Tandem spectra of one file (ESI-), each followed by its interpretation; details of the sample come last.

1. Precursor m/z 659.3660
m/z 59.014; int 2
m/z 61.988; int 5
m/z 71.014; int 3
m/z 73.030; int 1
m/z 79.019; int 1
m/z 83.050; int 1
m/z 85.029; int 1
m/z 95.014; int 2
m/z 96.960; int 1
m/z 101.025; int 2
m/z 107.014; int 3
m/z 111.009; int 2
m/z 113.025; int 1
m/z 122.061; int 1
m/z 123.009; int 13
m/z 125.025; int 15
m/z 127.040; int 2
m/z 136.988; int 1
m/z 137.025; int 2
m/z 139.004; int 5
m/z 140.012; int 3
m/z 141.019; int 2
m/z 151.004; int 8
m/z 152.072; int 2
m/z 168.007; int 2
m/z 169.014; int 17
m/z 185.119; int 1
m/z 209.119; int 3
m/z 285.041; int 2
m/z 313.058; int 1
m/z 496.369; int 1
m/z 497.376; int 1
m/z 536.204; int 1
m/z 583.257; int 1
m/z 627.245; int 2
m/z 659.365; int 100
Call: Small ions: 141.019 C6H5O4-, 127.040 C6H7O3-, 125.025 C6H5O3-, 111.009 C5H3O3-, 101.025 C4H5O3-, 71.014 C3H3O2-, 59.014 C2H3O2-. Ranked ion formulas (unconfirmed): C33H55O13- (87% of fragment height); C34H51N4O9- (96% of fragment height). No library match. Collision energy 27.5.

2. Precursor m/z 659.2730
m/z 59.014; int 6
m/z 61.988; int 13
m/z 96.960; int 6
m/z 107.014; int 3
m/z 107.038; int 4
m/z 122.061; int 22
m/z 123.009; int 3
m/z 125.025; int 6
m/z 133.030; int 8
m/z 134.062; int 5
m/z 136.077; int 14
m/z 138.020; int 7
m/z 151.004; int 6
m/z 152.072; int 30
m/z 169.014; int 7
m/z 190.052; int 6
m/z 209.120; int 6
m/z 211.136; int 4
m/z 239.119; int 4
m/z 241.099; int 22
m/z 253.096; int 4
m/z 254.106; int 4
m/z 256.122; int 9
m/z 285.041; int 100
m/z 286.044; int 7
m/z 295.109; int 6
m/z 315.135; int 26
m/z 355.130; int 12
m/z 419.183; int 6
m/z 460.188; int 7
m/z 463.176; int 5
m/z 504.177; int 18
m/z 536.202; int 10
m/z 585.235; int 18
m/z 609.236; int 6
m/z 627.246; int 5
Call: Small ions: 152.072 C8H10NO2-, 136.077 C8H10NO-, 125.025 C6H5O3-, 122.061 C7H8NO-, 59.014 C2H3O2-. Ranked ion formulas (unconfirmed): C35H39N4O9- (92% of fragment height). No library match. Collision energy 27.5.

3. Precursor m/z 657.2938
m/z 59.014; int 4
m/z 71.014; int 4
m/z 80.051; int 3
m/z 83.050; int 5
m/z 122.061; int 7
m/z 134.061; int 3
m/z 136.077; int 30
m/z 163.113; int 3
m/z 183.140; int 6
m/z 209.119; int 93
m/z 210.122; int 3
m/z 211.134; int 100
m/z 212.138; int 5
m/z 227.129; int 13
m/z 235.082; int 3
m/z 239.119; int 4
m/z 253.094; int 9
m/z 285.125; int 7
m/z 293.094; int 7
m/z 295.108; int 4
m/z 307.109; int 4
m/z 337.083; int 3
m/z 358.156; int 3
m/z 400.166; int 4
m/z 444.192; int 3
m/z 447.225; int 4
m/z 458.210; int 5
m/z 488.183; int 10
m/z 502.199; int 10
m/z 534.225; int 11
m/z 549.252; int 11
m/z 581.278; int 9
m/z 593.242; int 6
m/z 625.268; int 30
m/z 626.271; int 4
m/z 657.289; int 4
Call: Precursor loses CH4O to 625.268. Ion formula probably C36H41N4O8-. Likely class: Tetrapyrroles and derivatives. Collision energy 27.5.

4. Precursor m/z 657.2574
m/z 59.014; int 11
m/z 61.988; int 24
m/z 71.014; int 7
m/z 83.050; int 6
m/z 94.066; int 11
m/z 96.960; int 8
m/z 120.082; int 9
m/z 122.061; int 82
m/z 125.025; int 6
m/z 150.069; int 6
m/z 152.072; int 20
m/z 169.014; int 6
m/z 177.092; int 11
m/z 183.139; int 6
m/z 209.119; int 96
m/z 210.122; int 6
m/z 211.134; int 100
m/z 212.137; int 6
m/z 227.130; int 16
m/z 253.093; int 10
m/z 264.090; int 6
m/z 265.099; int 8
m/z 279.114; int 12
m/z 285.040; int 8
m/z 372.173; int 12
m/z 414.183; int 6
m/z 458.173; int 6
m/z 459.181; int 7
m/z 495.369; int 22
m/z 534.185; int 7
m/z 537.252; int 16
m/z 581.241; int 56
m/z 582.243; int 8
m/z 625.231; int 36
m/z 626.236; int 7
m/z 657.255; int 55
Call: Precursor loses CH4O to 625.231. Small ions: 152.072 C8H10NO2-, 125.025 C6H5O3-, 122.061 C7H8NO-, 120.082 C8H10N-, 94.066 C6H8N-, 83.050 C5H7O-, 71.014 C3H3O2-, 59.014 C2H3O2-. Ranked ion formulas (unconfirmed): C35H37N4O9- (88% of fragment height). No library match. Collision energy 27.5.

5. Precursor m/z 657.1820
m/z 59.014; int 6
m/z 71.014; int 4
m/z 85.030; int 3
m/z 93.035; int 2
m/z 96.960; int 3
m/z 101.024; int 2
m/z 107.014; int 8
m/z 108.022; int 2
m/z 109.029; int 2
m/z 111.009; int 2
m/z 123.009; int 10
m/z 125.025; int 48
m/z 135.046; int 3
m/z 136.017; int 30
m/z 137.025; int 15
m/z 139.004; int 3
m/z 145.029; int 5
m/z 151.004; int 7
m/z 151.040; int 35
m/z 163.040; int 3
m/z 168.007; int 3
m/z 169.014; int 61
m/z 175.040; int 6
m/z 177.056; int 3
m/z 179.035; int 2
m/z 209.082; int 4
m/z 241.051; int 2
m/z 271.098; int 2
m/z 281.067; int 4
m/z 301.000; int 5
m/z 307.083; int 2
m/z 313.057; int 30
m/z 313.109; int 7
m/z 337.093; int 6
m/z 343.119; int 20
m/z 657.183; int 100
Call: Small ions: 125.025 C6H5O3-, 71.014 C3H3O2-, 59.014 C2H3O2-. Ranked ion formulas (unconfirmed): C32H33O15- (100% of fragment height); C25H38O18P- (100% of fragment height). Top candidate: [M-H]- of C32H34O15. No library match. Collision energy 27.5.

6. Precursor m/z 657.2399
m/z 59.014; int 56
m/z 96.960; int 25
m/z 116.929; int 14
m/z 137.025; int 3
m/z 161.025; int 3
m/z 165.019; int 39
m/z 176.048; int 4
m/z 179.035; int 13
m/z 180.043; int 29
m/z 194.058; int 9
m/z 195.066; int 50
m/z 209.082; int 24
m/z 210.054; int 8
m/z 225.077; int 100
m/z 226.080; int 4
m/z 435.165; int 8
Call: Tentatively COc1cc(C=CCO)cc(OC)c1OC(CO)C(O)c1cc(OC)c(OC2OC(CO)C(O)C(O)C2O)c(OC)c1 or a related isomer (C28H38O14, [M+CH3COO]-). Collision energy 27.5.
Candidates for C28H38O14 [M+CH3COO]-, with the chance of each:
COc1cc(C=CCO)cc(OC)c1OC(CO)C(O)c1cc(OC)c(OC2OC(CO)C(O)C(O)C2O)c(OC)c1, p=0.20
something else, p=0.80

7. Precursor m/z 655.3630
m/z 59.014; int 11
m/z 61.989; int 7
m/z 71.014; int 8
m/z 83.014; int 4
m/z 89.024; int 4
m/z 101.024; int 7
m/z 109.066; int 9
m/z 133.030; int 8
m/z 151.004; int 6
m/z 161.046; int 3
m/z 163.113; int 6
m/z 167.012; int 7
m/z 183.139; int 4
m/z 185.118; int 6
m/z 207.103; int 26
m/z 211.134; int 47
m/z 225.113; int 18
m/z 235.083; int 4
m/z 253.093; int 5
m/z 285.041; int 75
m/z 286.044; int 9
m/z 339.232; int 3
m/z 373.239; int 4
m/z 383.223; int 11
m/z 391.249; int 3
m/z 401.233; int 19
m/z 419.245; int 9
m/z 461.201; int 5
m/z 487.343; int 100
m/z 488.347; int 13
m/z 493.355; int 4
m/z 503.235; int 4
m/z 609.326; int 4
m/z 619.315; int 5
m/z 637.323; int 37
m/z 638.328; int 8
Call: Small ions: 163.113 C11H15O-, 109.066 C7H9O-, 101.024 C4H5O3-, 71.014 C3H3O2-, 59.014 C2H3O2-. Ranked ion formulas (unconfirmed): C41H51O7- (83% of fragment height). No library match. Collision energy 27.5.

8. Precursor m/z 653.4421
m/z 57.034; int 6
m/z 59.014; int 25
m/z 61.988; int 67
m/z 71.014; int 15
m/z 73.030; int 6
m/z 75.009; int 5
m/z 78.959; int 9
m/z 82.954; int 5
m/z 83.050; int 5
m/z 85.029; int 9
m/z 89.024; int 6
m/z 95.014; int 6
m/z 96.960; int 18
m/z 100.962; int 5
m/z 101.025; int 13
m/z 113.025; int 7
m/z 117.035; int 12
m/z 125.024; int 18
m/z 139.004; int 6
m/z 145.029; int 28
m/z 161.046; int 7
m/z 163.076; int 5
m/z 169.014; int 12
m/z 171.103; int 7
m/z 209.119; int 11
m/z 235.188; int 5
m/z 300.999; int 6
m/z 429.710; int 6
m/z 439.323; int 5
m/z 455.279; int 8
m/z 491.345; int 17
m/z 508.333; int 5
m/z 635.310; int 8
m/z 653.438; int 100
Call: Small ions: 171.103 C9H15O3-, 161.046 C6H9O5-, 125.024 C6H5O3-, 113.025 C5H5O3-, 101.025 C4H5O3-, 85.029 C4H5O2-, 71.014 C3H3O2-, 59.014 C2H3O2-. Formula: undetermined. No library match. Collision energy 27.5.

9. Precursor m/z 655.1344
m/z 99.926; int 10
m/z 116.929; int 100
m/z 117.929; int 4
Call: Reads as inorganic or metal-containing ion. Collision energy 27.5.

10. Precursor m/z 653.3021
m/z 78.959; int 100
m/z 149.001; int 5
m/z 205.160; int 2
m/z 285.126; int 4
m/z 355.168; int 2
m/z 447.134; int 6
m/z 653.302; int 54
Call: Ion formula probably C33H51O9P2-. Collision energy 27.5.

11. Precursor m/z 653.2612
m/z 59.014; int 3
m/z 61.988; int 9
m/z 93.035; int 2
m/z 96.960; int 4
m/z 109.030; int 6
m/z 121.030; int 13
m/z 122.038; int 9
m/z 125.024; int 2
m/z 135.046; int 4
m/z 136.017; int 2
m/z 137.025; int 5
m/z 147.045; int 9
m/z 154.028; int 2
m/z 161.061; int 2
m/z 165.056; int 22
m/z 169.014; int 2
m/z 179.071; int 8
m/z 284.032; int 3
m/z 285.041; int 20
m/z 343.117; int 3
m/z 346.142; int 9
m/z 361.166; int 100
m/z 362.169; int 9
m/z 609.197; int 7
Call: Ion formula probably C35H41O12-. Collision energy 27.5.

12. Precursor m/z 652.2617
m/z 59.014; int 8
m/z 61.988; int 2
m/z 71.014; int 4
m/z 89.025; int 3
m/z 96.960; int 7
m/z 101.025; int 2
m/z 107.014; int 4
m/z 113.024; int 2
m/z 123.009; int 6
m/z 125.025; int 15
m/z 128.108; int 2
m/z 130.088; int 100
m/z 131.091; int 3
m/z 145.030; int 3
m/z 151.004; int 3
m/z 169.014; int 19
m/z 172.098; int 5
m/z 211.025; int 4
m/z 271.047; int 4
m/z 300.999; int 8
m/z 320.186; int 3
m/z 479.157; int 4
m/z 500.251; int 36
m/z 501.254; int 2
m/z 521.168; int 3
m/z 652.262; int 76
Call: Ion formula probably C31H42NO14-. Collision energy 27.5.

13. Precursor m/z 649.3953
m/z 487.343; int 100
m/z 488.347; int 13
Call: Precursor loses C6H10O5 to 487.343. Likely formula C36H58O10 ([M-H]-, ion C36H57O10-). Likely class: Prenol lipids. Collision energy 27.5.
Candidates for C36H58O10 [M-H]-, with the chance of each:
Pedunculoside, CC1CCC2(C(=O)OC3OC(CO)C(O)C(O)C3O)CCC3(C)C(=CCC4C5(C)CCC(O)C(C)(CO)C5CCC43C)C2C1(C)O, p=0.13
Rosamultin, CC1CCC2(C(=O)OC3OC(CO)C(O)C(O)C3O)CCC3(C)C(=CCC4C5(C)CC(O)C(O)C(C)(C)C5CCC43C)C2C1(C)O, p=0.06
something else, p=0.81

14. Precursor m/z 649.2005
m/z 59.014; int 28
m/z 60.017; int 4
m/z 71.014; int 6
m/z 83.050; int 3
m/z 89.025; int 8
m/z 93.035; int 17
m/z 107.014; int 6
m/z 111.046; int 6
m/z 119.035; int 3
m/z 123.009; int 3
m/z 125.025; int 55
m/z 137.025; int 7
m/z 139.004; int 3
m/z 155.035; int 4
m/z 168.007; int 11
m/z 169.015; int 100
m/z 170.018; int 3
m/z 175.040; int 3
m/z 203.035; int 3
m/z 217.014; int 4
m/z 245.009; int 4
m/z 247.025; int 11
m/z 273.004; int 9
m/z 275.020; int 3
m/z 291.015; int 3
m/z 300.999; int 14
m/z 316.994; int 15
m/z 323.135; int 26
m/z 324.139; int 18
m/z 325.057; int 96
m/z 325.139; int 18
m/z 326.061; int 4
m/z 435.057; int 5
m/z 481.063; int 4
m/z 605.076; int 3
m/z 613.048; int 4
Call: Small ions: 125.025 C6H5O3-, 111.046 C6H7O2-, 93.035 C6H5O-, 89.025 C3H5O3-, 71.014 C3H3O2-, 59.014 C2H3O2-. Formula: undetermined. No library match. Collision energy 27.5.

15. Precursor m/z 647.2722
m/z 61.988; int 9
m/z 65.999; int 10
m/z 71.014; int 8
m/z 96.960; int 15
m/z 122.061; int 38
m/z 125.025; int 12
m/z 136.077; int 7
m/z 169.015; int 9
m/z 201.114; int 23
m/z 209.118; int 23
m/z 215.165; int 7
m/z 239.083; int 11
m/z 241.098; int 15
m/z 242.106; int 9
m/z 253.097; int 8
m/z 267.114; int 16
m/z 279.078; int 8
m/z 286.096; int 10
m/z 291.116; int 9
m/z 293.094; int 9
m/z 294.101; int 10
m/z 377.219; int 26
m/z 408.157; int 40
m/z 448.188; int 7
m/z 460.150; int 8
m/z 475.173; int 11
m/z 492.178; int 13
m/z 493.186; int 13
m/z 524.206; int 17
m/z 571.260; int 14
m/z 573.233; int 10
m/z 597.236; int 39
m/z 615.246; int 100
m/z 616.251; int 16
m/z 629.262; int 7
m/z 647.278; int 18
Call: Precursor loses CH4O to 615.246. Small ions: 136.077 C8H10NO-, 125.025 C6H5O3-, 122.061 C7H8NO-, 71.014 C3H3O2-. Ranked ion formulas (unconfirmed): C34H39N4O9- (88% of fragment height). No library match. Collision energy 27.5.

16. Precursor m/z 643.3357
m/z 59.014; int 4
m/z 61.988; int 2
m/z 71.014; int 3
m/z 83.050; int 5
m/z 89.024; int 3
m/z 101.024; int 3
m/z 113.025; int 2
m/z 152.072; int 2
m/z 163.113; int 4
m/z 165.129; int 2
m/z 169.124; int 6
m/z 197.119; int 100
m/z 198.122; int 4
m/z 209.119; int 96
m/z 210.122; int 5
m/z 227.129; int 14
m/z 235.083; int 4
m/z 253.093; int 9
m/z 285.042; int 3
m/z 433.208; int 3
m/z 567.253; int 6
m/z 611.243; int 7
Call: Likely formula C32H52O13 ([M-H]-, ion C32H51O13-). Collision energy 27.5.

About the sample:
Organism listed for the study: Punica granatum
MS platform: Q Exactive
Project: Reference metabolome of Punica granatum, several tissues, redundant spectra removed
